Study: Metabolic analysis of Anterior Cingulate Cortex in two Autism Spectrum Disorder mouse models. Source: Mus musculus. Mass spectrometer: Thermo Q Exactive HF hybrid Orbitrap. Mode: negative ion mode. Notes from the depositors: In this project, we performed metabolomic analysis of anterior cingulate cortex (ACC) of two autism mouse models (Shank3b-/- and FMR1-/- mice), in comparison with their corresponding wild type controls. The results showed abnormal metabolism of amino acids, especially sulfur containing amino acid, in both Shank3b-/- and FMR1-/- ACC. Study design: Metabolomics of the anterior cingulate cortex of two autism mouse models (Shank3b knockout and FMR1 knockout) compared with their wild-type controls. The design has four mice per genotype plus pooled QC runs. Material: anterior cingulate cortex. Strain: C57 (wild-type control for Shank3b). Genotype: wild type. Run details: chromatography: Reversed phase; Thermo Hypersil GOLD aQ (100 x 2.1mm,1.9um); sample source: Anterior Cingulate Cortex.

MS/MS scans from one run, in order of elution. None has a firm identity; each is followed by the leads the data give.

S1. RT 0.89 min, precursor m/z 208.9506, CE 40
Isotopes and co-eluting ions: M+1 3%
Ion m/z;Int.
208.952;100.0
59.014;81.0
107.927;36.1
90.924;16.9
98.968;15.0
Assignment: Likely inorganic or metal-containing ion. Confidence 0.80.

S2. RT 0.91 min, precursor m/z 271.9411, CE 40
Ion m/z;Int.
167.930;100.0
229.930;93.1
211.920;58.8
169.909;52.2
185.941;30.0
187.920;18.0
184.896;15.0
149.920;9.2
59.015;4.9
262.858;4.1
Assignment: Likely inorganic or metal-containing ion. Confidence 0.80.

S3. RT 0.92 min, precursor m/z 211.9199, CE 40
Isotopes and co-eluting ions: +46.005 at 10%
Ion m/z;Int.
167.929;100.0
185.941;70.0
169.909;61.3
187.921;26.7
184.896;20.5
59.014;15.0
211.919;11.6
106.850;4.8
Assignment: Likely inorganic or metal-containing ion. Confidence 0.80.

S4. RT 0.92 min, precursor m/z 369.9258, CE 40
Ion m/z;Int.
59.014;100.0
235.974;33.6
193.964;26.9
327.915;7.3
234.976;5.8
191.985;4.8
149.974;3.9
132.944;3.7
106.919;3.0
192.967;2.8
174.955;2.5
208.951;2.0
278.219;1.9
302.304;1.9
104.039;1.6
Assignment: Likely inorganic or metal-containing ion. Confidence 0.80.

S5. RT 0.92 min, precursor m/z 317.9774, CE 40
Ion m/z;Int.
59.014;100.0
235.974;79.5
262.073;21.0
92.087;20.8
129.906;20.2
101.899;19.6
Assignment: Reads as salt cluster ion (C6H11NO8PNaK-). This scan alone may not settle the call. Confidence 0.84.

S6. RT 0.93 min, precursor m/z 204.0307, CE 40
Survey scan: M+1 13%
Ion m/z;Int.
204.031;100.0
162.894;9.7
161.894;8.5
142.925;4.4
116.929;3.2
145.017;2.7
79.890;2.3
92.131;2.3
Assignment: Likely inorganic or metal-containing ion. Confidence 0.80.

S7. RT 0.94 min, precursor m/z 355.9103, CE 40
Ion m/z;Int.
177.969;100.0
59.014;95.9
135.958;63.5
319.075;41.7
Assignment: Likely inorganic or metal-containing ion. This scan alone may not settle the call. Confidence 0.78.

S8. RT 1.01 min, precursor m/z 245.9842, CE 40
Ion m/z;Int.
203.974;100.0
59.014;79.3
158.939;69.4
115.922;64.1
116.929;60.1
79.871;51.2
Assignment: Likely inorganic or metal-containing ion. Confidence 0.80.

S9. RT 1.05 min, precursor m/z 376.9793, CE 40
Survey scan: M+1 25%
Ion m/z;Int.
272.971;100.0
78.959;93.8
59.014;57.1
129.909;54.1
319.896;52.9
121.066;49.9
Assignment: Likely inorganic or metal-containing ion. Confidence 0.65.

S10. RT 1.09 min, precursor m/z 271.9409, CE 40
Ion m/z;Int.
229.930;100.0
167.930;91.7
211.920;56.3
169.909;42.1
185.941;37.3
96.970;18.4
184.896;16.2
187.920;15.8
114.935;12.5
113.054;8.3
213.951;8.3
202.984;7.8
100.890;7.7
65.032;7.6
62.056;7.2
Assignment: Likely inorganic or metal-containing ion. Confidence 0.80.

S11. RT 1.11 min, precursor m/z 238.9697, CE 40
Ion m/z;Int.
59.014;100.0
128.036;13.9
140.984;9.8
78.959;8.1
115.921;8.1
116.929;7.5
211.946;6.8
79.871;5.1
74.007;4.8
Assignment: Tentative formulas, best first: C6H7O6S2- (score 0.40, explains 49%).

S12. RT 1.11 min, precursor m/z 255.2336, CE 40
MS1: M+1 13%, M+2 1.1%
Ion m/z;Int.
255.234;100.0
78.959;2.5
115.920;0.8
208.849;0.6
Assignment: Ion formula C16H31O2-; adduct and structure open.

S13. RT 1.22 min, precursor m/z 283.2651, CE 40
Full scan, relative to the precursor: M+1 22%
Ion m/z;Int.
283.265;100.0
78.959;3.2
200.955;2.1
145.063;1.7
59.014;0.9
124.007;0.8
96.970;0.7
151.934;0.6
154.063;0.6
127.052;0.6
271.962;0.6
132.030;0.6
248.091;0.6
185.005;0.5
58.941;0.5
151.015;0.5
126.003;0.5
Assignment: Ion formula probably C18H35O2-.

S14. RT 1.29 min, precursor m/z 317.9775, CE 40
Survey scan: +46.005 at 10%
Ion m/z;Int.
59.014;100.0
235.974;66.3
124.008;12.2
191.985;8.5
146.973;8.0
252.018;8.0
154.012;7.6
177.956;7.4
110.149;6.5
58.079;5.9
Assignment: Likely inorganic or metal-containing ion. This scan alone may not settle the call. Confidence 0.78.

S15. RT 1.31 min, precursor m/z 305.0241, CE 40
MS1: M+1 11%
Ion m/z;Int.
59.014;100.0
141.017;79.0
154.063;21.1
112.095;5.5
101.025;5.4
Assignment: Reads as salt cluster ion (C8H12O8Na3-). Confidence 0.97.

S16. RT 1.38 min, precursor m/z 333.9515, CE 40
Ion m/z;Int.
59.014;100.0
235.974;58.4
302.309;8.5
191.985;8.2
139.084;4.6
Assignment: Reads as salt cluster ion (C6H11NO8PK2-). Confidence 0.95.

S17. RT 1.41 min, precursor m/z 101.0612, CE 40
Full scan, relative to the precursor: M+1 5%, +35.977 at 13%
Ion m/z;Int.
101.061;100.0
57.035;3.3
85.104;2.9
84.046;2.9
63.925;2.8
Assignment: C5H9O2-; most likely C5H10O2 as [M-H]-. No structure assigned.

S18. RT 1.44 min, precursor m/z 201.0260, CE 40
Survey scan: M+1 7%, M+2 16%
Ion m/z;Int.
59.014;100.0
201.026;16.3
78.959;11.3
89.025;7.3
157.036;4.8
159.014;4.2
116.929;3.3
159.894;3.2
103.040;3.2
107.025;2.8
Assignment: Tentative formulas, best first: C5H13O4S2- (score 0.12, explains 53%).

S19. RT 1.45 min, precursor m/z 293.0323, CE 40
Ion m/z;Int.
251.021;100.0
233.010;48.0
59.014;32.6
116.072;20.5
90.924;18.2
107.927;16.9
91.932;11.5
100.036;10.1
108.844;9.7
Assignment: Precursor loses C2H2O to 251.021, C2H4O2 to 233.010. Tentative formulas, best first: C14H13O3S2- (score 0.11, explains 57%).
